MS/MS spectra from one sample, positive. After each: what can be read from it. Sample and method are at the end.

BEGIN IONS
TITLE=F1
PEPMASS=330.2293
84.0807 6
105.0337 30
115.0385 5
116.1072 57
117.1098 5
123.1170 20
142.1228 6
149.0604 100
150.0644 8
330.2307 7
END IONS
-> Ranked ion formulas (unconfirmed): C17H32NO5+ (88% of fragment height). Top candidate: [M+H]+ of C17H31NO5. Under C17H32NO5+: main product ions: 149.0604 C9H9O2+, 142.1228 C8H16NO+, 123.1170 C9H15+, 116.1072 C6H14NO+, 115.0385 C5H7O3+, 105.0337 C7H5O+, 84.0807 C5H10N+. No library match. RT 2.9 min.

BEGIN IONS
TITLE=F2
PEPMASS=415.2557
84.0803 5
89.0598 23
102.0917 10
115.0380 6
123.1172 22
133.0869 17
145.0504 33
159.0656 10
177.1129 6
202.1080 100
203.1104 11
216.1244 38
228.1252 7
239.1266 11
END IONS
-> Ion formula probably C18H39O10+. Much of the strong signal is not assigned to this ion. RT 3.0 min.

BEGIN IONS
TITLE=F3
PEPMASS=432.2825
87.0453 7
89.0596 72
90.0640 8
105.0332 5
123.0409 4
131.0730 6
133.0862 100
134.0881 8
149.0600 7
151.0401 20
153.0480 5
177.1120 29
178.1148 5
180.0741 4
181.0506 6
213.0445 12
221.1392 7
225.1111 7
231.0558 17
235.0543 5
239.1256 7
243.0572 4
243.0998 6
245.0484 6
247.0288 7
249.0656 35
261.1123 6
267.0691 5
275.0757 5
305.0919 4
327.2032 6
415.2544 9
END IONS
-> [M+NH4]+ of C18H38O10, probably Nonaethylene glycol, OCCOCCOCCOCCOCCOCCOCCOCCOCCO. (p = 0.85). RT 3.0 min.
Structure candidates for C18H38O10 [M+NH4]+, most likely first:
  85% Nonaethylene glycol, OCCOCCOCCOCCOCCOCCOCCOCCOCCO
  15% none of these
Peaks:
  m/z 87.0453 C4H7O2+
  m/z 89.0596 C4H9O2+ (*CCOCCO)
  m/z 105.0332 C7H5O+
  m/z 133.0862 C6H13O3+ (*CCOCCOCCO)
  m/z 149.0600 C9H9O2+
  m/z 151.0401 C8H7O3+
  m/z 177.1120 C8H17O4+ (*CCOCCOCCOCCO)
  m/z 181.0506 C9H9O4+
  m/z 221.1392 C10H21O5+ (*CCOCCOCCOCCOCCO)
  m/z 225.1111 C12H17O4+
  m/z 327.2032 C14H31O8+ (*OCCOCCOCCOCCOCCOCCOCCO)
  m/z 415.2544 C18H39O10+

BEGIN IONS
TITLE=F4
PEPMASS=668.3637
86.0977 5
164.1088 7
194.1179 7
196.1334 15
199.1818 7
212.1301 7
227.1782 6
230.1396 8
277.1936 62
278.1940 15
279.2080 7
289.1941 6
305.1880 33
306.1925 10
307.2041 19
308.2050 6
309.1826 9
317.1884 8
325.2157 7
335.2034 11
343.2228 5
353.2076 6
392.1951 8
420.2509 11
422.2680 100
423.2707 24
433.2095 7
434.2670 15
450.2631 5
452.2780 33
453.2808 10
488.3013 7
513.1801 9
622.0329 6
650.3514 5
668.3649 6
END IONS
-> Ranked ion formulas (unconfirmed): C34H54NO12+ (100% of fragment height); C41H50NO7+ (100% of fragment height); C34H55NO10P+ (100% of fragment height). Under C34H54NO12+: fragments: 650.3514 C34H52NO11+, 392.1951 C17H30NO9+, 353.2076 C23H29O3+, 343.2228 C22H31O3+, 325.2157 C22H29O2+, 317.1884 C23H25O+, 309.1826 C21H25O2+, 307.2041 C22H27O+, 305.1880 C22H25O+, 289.1941 C22H25+, 279.2080 C21H27+, 277.1936 C21H25+, 230.1396 C11H20NO4+, 227.1782 C17H23+, 212.1301 C11H18NO3+, 196.1334 C11H18NO2+, 194.1179 C11H16NO2+, 86.0977 C5H12N+. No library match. RT 3.1 min.

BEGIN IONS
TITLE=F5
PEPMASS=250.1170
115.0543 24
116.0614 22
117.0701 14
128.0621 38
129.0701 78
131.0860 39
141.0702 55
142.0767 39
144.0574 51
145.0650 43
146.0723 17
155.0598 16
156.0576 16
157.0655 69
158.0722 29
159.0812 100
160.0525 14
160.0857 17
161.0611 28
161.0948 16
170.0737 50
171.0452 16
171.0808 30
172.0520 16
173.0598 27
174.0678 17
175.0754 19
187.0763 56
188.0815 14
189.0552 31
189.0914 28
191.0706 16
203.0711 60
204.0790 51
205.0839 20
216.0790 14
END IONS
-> Ion formula probably C14H17O4+. What was isolated is the M+1 isotope of that ion. (p = 0.87). RT 3.1 min.

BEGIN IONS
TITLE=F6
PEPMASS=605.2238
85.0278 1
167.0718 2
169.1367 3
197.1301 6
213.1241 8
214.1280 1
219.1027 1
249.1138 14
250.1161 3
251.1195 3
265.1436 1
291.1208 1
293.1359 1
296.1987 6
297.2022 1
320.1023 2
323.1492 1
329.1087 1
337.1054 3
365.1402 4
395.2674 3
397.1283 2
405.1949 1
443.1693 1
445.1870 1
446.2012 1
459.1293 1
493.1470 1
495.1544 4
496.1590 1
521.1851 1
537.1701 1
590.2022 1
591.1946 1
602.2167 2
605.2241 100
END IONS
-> [M+Na]+ of C28H38O13; a weak lead is Lyoniresinol 9'-glucoside, COc1cc(C2c3c(cc(OC)c(O)c3OC)CC(CO)C2COC2OC(CO)C(O)C(O)C2O)cc(OC)c1O or something close to it. (p = 0.59). RT 3.1 min.
Structure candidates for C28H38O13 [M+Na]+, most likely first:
  59% Lyoniresinol 9'-glucoside, COc1cc(C2c3c(cc(OC)c(O)c3OC)CC(CO)C2COC2OC(CO)C(O)C(O)C2O)cc(OC)c1O
  41% none of these
Peaks:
  m/z 85.0278 C4H5O2+
  m/z 167.0718 C9H11O3+
  m/z 213.1241 C13H18NaO+
  m/z 219.1027 C13H15O3+
  m/z 249.1138 C14H17O4+
  m/z 329.1087 C11H21O11+
  m/z 337.1054 C18H18NaO5+
  m/z 459.1293 C21H24NaO10+
  m/z 495.1544 C23H27O12+
  m/z 605.2241 precursor

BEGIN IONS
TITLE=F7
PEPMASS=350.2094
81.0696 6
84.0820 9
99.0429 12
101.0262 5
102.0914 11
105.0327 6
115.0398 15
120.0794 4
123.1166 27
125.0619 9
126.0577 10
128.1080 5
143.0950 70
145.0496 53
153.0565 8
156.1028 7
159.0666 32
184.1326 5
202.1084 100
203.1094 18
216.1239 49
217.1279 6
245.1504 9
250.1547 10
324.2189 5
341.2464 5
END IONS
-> [M+H]+ of C18H27N3O4; a weak lead is Ile-Ala-Phe, CCC(C)C(N)C(=O)NC(C)C(=O)NC(Cc1ccccc1)C(=O)O or something close to it. This scan alone may not settle the call. (p = 0.55). RT 3.2 min.
Structure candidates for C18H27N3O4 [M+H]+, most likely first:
  55% Ile-Ala-Phe, CCC(C)C(N)C(=O)NC(C)C(=O)NC(Cc1ccccc1)C(=O)O
  4% Leu-Ala-Phe, CC(C)CC(N)C(=O)NC(C)C(=O)NC(Cc1ccccc1)C(=O)O
  41% none of these
Peaks:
  m/z 81.0696 C6H9+
  m/z 84.0820 C5H10N+
  m/z 99.0429 C5H7O2+
  m/z 102.0914 C5H12NO+
  m/z 105.0327 C7H5O+
  m/z 115.0398 C5H7O3+
  m/z 120.0794 C8H10N+
  m/z 123.1166 C9H15+
  m/z 128.1080 C7H14NO+
  m/z 145.0496 C6H9O4+
  m/z 156.1028 C8H14NO2+
  m/z 159.0666 C7H11O4+
  m/z 184.1326 C10H18NO2+
  m/z 202.1084 C9H16NO4+
  m/z 216.1239 C10H18NO4+
  m/z 245.1504 C11H21N2O4+
  m/z 250.1547 C13H20N3O2+

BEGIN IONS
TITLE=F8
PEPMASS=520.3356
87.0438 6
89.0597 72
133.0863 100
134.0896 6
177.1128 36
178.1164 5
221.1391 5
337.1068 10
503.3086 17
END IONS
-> [M+NH4]+ of C22H46O12, probably undecaethylene glycol, OCCOCCOCCOCCOCCOCCOCCOCCOCCOCCOCCO. (p = 0.84). RT 3.2 min.
Structure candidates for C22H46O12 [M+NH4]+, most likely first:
  84% undecaethylene glycol, OCCOCCOCCOCCOCCOCCOCCOCCOCCOCCOCCO
  16% none of these
Peaks:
  m/z 87.0438 C4H7O2+
  m/z 89.0597 C4H9O2+ (*CCOCCO)
  m/z 133.0863 C6H13O3+ (*CCOCCOCCO)
  m/z 177.1128 C8H17O4+ (*CCOCCOCCOCCO)
  m/z 221.1391 C10H21O5+ (*CCOCCOCCOCCOCCO)
  m/z 503.3086 C22H47O12+

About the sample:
Sample origin: Homo sapiens
Mass spectrometer: maXis
Preparation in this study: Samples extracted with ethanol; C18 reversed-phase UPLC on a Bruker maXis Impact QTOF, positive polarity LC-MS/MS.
Method: C18 RP-UPLC maXis Impact positive mode
Clinical group: healthy late preterm infant
Material: feces
MassIVE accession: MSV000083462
